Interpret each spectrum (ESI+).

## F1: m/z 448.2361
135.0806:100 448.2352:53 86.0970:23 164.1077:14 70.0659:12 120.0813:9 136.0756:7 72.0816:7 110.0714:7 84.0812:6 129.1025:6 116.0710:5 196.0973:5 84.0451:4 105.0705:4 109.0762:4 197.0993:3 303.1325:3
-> Low-mass fragments fit 164.1077 C10H14NO+, 86.0970 C5H12N+, 70.0659 C4H8N+. Elutes at 2.7 min.

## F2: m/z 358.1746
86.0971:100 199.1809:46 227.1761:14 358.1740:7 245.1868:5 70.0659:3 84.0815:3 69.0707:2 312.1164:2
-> Likely formula C17H25N3O4 ([M+Na]+, ion C17H25N3NaO4+). This ion alone may not settle the call. (p = 0.85). Elutes at 2.8 min.

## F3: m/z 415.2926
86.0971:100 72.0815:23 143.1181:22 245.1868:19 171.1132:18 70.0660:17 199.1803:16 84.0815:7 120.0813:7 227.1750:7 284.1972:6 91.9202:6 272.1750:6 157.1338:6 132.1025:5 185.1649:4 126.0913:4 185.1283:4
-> Tentatively CC(C)CC(NC(=O)C(CC(C)C)NC(=O)C(NC(=O)C(C)N)C(C)C)C(=O)O or a related isomer (C20H38N4O5, [M+H]+). Class: Polypeptides. (p = 0.51). Elutes at 2.8 min.

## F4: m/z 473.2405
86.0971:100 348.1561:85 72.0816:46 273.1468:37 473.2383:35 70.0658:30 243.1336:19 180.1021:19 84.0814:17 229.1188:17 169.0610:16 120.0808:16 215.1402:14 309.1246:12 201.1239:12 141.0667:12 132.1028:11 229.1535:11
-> Ion formula probably C24H33N4O6+. This ion alone may not settle the call. (p = 0.57). Elutes at 2.8 min.

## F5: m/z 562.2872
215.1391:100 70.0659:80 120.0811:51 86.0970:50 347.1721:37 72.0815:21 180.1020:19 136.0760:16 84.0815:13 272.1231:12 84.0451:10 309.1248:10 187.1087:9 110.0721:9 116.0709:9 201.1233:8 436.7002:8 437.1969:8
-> Ion formula probably C27H40N5O8+. (p = 0.55). Elutes at 2.9 min.

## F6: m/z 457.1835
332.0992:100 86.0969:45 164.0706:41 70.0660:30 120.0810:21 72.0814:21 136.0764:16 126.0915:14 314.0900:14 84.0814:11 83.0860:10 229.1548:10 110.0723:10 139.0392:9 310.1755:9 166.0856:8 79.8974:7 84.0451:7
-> Low-mass fragments fit 120.0810 C8H10N+, 86.0969 C5H12N+, 70.0660 C4H8N+. Elutes at 2.9 min.

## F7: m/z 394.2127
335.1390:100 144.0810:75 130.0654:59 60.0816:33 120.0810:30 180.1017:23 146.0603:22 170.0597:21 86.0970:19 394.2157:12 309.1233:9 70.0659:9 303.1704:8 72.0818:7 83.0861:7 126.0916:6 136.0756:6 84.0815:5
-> Neutral losses: C3H9N to 335.1390. Likely formula C23H28N3O3 ([M]+, ion C23H28N3O3+). (p = 0.89). Elutes at 3.0 min.
Candidates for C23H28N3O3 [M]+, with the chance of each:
  21% C[N+](C)(C)C(Cc1c[nH]c2ccccc12)C(=O)NC(Cc1ccccc1)C(=O)O (in silico)
  79% not listed

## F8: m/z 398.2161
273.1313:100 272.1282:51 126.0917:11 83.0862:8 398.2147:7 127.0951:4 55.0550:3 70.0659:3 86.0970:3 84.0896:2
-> Low-mass fragments fit 126.0917 C7H12NO+, 83.0862 C6H11+. Elutes at 3.0 min.

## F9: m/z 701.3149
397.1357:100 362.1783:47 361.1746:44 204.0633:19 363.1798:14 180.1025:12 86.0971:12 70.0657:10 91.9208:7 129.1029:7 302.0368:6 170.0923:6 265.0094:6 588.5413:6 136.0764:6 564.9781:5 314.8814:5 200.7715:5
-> Low-mass fragments fit 129.1029 C6H13N2O+, 86.0971 C5H12N+, 70.0657 C4H8N+. Elutes at 3.0 min.

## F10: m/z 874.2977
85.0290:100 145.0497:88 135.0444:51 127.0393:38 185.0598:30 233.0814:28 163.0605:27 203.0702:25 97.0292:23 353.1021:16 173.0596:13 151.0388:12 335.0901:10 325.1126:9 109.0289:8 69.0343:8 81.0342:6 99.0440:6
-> Tentatively OCC1OC(OCC2OC(Oc3cc4c(cc3C3OCC5C(c6ccc7c(c6)OCO7)OCC35)OCO4)C(OC3OC(CO)C(O)C(O)C3O)C(O)C2O)C(O)C(O)C1O or a related isomer (C38H48O22, [M+NH4]+). (p = 0.52). Elutes at 3.0 min.
Candidates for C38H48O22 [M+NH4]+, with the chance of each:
  24% OCC1OC(OCC2OC(Oc3cc4c(cc3C3OCC5C(c6ccc7c(c6)OCO7)OCC35)OCO4)C(OC3OC(CO)C(O)C(O)C3O)C(O)C2O)C(O)C(O)C1O
  12% OCC1OC(OCC2OC(Oc3cc4c(cc3C3OCC5C(c6ccc7c(c6)OCO7)OCC35)OCO4)C(O)C(OC3OC(CO)C(O)C(O)C3O)C2O)C(O)C(O)C1O
  11% OCC1OC(OCC2OC(OCC3OC(Oc4cc5c(cc4C4OCC6C(c7ccc8c(c7)OCO8)OCC46)OCO5)C(O)C(O)C3O)C(O)C(O)C2O)C(O)C(O)C1O
  5% OCC1OC(OCC2OC(Oc3cc(C4OCC5C(c6ccc7c(c6)OCO7)OCC45)cc4c3OCO4)C(OC3OC(CO)C(O)C(O)C3O)C(O)C2O)C(O)C(O)C1O
  48% not listed

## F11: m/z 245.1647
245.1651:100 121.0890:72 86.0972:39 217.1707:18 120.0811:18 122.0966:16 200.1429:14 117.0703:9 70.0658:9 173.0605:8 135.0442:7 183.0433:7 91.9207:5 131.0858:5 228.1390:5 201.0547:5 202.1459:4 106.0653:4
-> Neutral losses: CO to 217.1707, CH3NO to 200.1429. Ion formula probably C15H21N2O+. (p = 0.82). Elutes at 3.1 min.

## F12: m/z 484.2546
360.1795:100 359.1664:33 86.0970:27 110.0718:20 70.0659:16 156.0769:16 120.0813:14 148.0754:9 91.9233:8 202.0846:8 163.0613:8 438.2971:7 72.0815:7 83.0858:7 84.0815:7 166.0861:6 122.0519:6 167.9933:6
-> Low-mass fragments fit 156.0769 C6H10N3O2+, 86.0970 C5H12N+, 70.0659 C4H8N+. Elutes at 3.1 min.

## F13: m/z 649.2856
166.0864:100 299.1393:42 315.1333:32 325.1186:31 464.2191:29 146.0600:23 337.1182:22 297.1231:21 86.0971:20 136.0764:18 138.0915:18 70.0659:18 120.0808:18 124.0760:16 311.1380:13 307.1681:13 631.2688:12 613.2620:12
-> Likely formula C34H40N4O9 ([M+H]+, ion C34H41N4O9+). (p = 0.83). Elutes at 3.1 min.
Candidates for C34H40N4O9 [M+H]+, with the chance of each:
  17% CC1=C(CCO)C(=O)NC1Cc1[nH]c(C2c3[nH]c(Cc4[nH]c(C=O)c(C)c4CCO)c(C)c3C(=O)C2C(=O)O)c(CCC(=O)O)c1C (in silico)
  83% not listed

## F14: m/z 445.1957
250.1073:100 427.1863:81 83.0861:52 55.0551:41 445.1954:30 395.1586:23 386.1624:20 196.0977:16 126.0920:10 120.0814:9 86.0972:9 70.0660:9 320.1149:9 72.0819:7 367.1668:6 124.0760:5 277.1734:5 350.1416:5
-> Neutral losses: H2O to 427.1863. Low-mass fragments fit 126.0920 C7H12NO+, 83.0861 C6H11+, 55.0551 C4H7+. Ranked ion formulas (unconfirmed): C21H30N2NaO7+, score 0.21. Elutes at 3.2 min.

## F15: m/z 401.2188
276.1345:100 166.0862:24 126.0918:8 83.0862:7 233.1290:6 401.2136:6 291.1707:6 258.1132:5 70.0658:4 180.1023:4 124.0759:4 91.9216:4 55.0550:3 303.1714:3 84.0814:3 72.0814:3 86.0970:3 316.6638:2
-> Low-mass fragments fit 126.0918 C7H12NO+, 83.0862 C6H11+. Ranked ion formulas (unconfirmed): C21H29N4O4+, score 0.27. Elutes at 3.2 min.

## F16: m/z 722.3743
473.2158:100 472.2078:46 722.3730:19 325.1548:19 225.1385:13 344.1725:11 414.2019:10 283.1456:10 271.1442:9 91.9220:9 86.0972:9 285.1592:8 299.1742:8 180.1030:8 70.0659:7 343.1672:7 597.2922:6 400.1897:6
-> Low-mass fragments fit 86.0972 C5H12N+, 70.0659 C4H8N+. Elutes at 3.3 min.

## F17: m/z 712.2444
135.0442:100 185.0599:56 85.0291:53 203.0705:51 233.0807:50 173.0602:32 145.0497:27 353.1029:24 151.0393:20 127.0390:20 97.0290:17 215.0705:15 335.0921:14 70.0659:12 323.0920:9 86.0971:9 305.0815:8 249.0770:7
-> Tentatively OCC1OC(OC2C(O)C(CO)OC(Oc3cc4c(cc3C3OCC5C(c6ccc7c(c6)OCO7)OCC35)OCO4)C2O)C(O)C(O)C1O or a related isomer (C32H38O17, [M+NH4]+). Class: Lignan glycosides. (p = 0.52). Elutes at 3.3 min.
Candidates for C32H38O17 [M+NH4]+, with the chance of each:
  15% Sesaminol glucosyl-(1->2)-glucoside, OCC1OC(OC2C(Oc3cc4c(cc3C3OCC5C(c6ccc7c(c6)OCO7)OCC35)OCO4)OC(CO)C(O)C2O)C(O)C(O)C1O
  14% OCC1OC(OC2C(CO)OC(Oc3cc4c(cc3C3OCC5C(c6ccc7c(c6)OCO7)OCC35)OCO4)C(O)C2O)C(O)C(O)C1O
  11% OCC1OC(OC2C(O)C(CO)OC(Oc3cc4c(cc3C3OCC5C(c6ccc7c(c6)OCO7)OCC35)OCO4)C2O)C(O)C(O)C1O
  5% Neocuscutoside C, OCC1OC(OCC2OC(Oc3cc4c(cc3C3OCC5C(c6ccc7c(c6)OCO7)OCC35)OCO4)C(O)C(O)C2O)C(O)C(O)C1O
  55% not listed

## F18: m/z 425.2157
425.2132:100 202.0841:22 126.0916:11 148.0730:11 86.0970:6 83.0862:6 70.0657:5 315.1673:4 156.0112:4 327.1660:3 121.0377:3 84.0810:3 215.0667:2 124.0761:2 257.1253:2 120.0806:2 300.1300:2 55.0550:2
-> Low-mass fragments fit 126.0916 C7H12NO+, 86.0970 C5H12N+, 83.0862 C6H11+. Elutes at 3.3 min.

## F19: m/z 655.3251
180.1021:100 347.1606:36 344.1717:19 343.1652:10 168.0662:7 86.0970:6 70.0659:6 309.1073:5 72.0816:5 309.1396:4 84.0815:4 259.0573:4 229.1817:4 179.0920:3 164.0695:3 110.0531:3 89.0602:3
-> Low-mass fragments fit 168.0662 C8H10NO3+, 86.0970 C5H12N+, 70.0659 C4H8N+. Elutes at 3.3 min.

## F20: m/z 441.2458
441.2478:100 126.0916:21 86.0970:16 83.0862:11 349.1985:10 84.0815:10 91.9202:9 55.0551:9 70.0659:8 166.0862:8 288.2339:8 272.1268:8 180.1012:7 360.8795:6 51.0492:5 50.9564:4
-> Low-mass fragments fit 126.0916 C7H12NO+, 86.0970 C5H12N+, 83.0862 C6H11+. Elutes at 3.3 min.

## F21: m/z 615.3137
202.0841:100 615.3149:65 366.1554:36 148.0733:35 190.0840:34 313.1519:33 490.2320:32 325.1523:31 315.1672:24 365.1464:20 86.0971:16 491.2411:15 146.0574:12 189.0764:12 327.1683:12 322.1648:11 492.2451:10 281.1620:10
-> [M+Na]+ of C33H44N4O6; best candidate, uncertain: Urobilinogen, CCC1=C(C)C(Cc2[nH]c(Cc3[nH]c(CC4NC(=O)C(C)=C4CC)c(C)c3CCC(=O)O)c(CCC(=O)O)c2C)NC1=O. (p = 0.64). Elutes at 3.4 min.
Candidates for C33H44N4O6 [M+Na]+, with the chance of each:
  64% Urobilinogen, CCC1=C(C)C(Cc2[nH]c(Cc3[nH]c(CC4NC(=O)C(C)=C4CC)c(C)c3CCC(=O)O)c(CCC(=O)O)c2C)NC1=O
  4% CCC1=C(C)C(Cc2[nH]c(Cc3[nH]c(CC4NC(=O)C(CC)=C4C)c(C)c3CCC(=O)O)c(CCC(=O)O)c2C)NC1=O
  32% not listed

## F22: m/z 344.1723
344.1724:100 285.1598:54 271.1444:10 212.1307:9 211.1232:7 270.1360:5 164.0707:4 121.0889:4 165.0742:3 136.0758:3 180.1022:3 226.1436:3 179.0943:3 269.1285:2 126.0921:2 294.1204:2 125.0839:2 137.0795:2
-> Neutral losses: C5H8O4 to 212.1307. Elutes at 3.4 min.

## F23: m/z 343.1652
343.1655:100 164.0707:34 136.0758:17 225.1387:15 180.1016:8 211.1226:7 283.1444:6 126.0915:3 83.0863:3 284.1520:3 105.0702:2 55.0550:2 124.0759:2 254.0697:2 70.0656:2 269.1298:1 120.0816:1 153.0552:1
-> Neutral losses: C2H4O2 to 283.1444, C5H8O4 to 211.1226. Ion formula probably C19H23N2O4+. This ion alone may not settle the call. (p = 0.76). Elutes at 3.4 min.

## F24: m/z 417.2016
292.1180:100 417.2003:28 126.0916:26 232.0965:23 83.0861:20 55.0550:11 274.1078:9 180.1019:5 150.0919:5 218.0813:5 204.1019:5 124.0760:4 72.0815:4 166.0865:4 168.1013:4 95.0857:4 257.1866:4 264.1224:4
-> Low-mass fragments fit 126.0916 C7H12NO+, 83.0861 C6H11+, 55.0550 C4H7+. Ranked ion formulas (unconfirmed): C22H29N2O6+, score 0.49. Elutes at 3.5 min.

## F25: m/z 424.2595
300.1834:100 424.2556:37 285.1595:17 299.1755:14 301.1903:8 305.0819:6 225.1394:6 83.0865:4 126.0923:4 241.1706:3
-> Ranked ion formulas (unconfirmed): C25H34N3O3+, score 0.68. Top candidate: [M+H]+ of C25H33N3O3. Elutes at 3.7 min.

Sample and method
Organism or sample type: Homo sapiens
Instrument: Q Exactive
Extract: methanol-water (1:1)
Method: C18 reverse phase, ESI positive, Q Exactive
Treatment: anti-inflammatory diet
Time: visit T3
Material: feces
Clinical group: rheumatoid arthritis
Project: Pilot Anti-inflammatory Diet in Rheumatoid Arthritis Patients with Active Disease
